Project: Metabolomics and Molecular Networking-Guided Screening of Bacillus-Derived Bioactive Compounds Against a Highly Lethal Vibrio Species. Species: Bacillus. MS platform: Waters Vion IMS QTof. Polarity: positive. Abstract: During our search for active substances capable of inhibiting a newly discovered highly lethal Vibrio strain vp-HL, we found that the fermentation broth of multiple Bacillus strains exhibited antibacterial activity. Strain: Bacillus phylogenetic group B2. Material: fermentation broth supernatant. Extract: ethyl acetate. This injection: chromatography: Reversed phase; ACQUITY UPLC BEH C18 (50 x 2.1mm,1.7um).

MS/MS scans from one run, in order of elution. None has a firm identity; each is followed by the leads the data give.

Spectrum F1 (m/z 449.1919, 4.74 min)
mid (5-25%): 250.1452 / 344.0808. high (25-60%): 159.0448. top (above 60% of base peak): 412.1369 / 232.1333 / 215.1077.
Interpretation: Formula candidates: C22H29N2O8+, score 0.32.

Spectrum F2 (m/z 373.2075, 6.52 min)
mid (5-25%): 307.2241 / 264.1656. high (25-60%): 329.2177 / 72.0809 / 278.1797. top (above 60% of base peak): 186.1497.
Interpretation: Precursor loses CO2 to 329.2177. Fragments with one fitting formula: 72.0809 C4H10N+.

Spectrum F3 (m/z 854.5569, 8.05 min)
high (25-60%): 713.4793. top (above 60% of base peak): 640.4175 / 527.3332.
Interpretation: Best ion formula, uncertain: C44H77N4O12+. The selected precursor is its M+1 isotope peak. Estimated probability 0.58.

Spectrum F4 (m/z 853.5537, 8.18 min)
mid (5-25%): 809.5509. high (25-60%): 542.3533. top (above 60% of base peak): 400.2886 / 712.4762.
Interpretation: Tentatively Verticilide A1, CCCCCC1OC(=O)C(C)N(C)C(=O)C(CCCCC)OC(=O)C(C)N(C)C(=O)C(CCCCC)OC(=O)C(C)N(C)C(=O)C(CCCCC)OC(=O)C(C)N(C)C1=O (C44H76N4O12, [M+H]+). A better scan would help confirm this. Estimated probability 0.66.
Ranked candidates for C44H76N4O12 [M+H]+: 0.66 Verticilide A1, CCCCCC1OC(=O)C(C)N(C)C(=O)C(CCCCC)OC(=O)C(C)N(C)C(=O)C(CCCCC)OC(=O)C(C)N(C)C(=O)C(CCCCC)OC(=O)C(C)N(C)C1=O | 0.34 something else
Peak assignments: 400.2886 C28H36N2+• | 542.3533 C25H52NO11+

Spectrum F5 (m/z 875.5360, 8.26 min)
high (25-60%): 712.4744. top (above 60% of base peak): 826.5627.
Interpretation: Best ion formula, uncertain: C44H76N4NaO12+. This ion alone may not settle the call. Much of the strong signal is not assigned to this ion.

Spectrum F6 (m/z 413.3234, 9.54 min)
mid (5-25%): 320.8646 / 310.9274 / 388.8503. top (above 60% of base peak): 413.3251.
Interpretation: Best ion formula, uncertain: C22H46NaO5+. May be an in-source fragment.
